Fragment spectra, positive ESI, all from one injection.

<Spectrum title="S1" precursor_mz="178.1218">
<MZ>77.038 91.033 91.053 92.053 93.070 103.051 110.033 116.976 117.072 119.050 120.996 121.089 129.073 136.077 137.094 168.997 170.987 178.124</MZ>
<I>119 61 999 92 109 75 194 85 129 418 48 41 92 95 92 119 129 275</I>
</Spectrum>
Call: Ion formula probably C11H16NO+. (p = 0.82). Observed at 166 s.
Peak formulas, by exact mass: 77.038 C6H5+ | 91.053 C7H7+ loss of C4H9NO | 93.070 C7H9+ loss of C4H7NO | 137.094 C9H13O+ loss of C2H3N | 178.124 C11H16NO+ precursor

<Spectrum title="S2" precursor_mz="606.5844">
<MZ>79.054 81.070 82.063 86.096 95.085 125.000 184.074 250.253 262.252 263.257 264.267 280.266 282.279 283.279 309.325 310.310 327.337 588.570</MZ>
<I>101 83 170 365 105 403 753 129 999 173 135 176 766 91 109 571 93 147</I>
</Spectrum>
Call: Neutral losses: H2O to 588.570. Candidate ion formulas, none certain: C39H76NO3+ 0.90. The first would be C39H75NO3 as [M+H]+. Under C39H76NO3+: peaks explained: 588.570 C39H74NO2+, 310.310 C20H40NO+, 282.279 C18H36NO+, 264.267 C18H34N+, 262.252 C18H32N+, 250.253 C17H32N+, 95.085 C7H11+, 86.096 C5H12N+, 81.070 C6H9+, 79.054 C6H7+. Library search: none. Observed at 406 s.

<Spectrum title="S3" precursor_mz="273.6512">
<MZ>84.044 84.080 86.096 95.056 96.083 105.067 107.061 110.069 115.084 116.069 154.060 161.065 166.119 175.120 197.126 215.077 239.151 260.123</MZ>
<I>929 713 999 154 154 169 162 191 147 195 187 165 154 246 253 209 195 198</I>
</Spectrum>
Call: No formula scored well. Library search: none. Observed at 131 s.

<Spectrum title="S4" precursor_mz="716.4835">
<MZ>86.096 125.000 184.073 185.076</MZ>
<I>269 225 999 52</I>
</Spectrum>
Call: Small ions: 86.096 C5H12N+. Candidate ion formulas, none certain: C36H72NNaO9P+ 0.19. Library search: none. Observed at 239 s.

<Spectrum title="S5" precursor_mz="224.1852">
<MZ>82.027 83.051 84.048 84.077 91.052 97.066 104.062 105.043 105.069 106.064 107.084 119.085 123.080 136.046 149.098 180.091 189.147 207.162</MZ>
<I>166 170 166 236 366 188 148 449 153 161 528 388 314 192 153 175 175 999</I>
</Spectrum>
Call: Neutral losses: H2O + NH3 to 189.147. No formula scored well. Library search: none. Observed at 142 s.

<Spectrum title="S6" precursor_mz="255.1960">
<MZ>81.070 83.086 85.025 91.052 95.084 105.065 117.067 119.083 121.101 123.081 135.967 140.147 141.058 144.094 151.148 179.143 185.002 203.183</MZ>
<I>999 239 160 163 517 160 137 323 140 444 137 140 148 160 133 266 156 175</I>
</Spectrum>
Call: Ion formula probably C15H27O3+. (p = 0.90). Observed at 166 s.
Peak formulas, by exact mass: 81.070 C6H9+ | 83.086 C6H11+ | 91.052 C7H7+ | 95.084 C7H11+ | 121.101 C9H13+ | 123.081 C8H11O+ | 151.148 C11H19+ | 179.143 C12H19O+ loss of C3H8O2

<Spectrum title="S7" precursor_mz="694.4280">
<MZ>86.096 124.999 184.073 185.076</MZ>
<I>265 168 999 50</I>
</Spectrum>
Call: Small ions: 86.096 C5H12N+. Candidate ion formulas, none certain: C39H61NNaO8+ 0.10. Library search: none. Observed at 180 s.

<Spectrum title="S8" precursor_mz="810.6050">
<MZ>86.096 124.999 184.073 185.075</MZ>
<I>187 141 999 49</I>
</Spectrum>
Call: Ion formula probably C44H86NNaO8P+. Likely class: Glycerophospholipids. Another ion of the same compound would help confirm this. (p = 0.87). Observed at 426 s.
Peak formulas, by exact mass: 86.096 C5H12N+

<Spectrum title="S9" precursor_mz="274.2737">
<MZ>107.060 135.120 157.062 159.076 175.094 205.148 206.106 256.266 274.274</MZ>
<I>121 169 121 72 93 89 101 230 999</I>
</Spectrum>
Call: Ion formula probably C16H36NO2+. This scan alone may not settle the call. Observed at 509 s.

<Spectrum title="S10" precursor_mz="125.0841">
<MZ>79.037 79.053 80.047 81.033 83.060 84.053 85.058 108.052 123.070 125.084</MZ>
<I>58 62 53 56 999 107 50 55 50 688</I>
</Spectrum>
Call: No formula scored well. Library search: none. Observed at 487 s.

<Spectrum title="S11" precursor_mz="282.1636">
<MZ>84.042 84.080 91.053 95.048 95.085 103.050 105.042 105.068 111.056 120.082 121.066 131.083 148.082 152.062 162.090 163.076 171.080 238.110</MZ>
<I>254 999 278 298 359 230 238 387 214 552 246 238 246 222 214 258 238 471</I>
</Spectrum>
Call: Small ions: 111.056 C5H7N2O+, 95.085 C7H11+, 84.080 C5H10N+. Possible markers: 84.080 (lysine or pipecolate immonium). No formula scored well. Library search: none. Observed at 138 s.

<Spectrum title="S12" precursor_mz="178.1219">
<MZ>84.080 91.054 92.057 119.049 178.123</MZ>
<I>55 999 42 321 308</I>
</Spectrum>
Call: Ion formula C11H16NO+; adduct and structure open. This scan alone may not settle the call. (p = 0.97). Observed at 131 s.
Ranked candidates for C11H16NO [M]+: (2-formylphenyl)methyl-trimethylazanium, C[N+](C)(C)Cc1ccccc1C=O 18% | trimethyl(phenacyl)azanium, C[N+](C)(C)CC(=O)c1ccccc1 16% | trimethyl-(4-methylbenzoyl)azanium, Cc1ccc(C(=O)[N+](C)(C)C)cc1 10% | none of these 56%
Peak formulas, by exact mass: 84.080 C5H10N+ loss of C6H6O | 91.054 C7H7+ loss of C4H9NO | 119.049 C8H7O+ loss of C3H9N | 178.123 C11H16NO+ precursor

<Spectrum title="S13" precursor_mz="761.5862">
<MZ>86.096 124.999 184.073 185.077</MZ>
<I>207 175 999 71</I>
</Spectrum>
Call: Likely the lipid PC 34:1 (C42H82NO8P, [M+H]+). The selected precursor is its M+1 isotope peak. (p = 0.81). Observed at 313 s.

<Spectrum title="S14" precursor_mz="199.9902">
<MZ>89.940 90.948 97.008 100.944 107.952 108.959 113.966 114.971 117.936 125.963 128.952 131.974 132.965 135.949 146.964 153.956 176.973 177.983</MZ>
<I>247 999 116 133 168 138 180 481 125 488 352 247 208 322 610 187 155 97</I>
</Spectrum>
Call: Likely inorganic or metal-containing ion. (p = 0.80). Observed at 631 s.

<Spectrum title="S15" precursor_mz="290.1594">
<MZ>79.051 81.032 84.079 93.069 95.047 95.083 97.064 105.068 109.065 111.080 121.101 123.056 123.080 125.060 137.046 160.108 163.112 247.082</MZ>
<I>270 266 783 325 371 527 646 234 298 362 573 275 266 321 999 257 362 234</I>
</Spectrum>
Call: Ion formula probably C13H24NO6+. This scan alone may not settle the call. (p = 0.77). Observed at 142 s.
Peak formulas, by exact mass: 81.032 C5H5O+ | 84.079 C5H10N+ | 93.069 C7H9+ | 95.047 C6H7O+ | 97.064 C6H9O+ | 105.068 C8H9+ | 109.065 C7H9O+ | 111.080 C7H11O+ | 121.101 C9H13+ | 123.080 C8H11O+ | 125.060 C7H9O2+ | 163.112 C11H15O+

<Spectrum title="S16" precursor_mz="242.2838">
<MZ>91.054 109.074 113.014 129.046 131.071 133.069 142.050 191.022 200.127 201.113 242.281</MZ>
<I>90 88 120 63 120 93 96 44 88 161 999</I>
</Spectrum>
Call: Ion formula probably C16H36N+. This scan alone may not settle the call. Observed at 398 s.

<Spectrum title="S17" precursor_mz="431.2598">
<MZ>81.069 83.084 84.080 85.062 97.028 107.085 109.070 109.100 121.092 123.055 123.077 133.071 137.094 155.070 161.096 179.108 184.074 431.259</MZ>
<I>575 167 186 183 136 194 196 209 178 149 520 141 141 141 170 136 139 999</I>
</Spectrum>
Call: Small ions: 107.085 C8H11+, 84.080 C5H10N+, 83.084 C6H11+. Possible markers: 84.080 (lysine or pipecolate immonium). No formula scored well. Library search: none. Observed at 158 s.

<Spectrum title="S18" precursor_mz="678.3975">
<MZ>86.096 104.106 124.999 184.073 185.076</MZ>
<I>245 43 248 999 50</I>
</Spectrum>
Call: Ion formula probably C33H61NO11P+. Observed at 172 s.
Peak formulas, by exact mass: 86.096 C5H12N+ | 104.106 C5H14NO+

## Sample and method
Organism: Mus musculus
MS platform: maXis
Run details: material: heart tissue; health: uninfected control
Dataset: Heart sections from Trypanosoma cruzi-infected mice
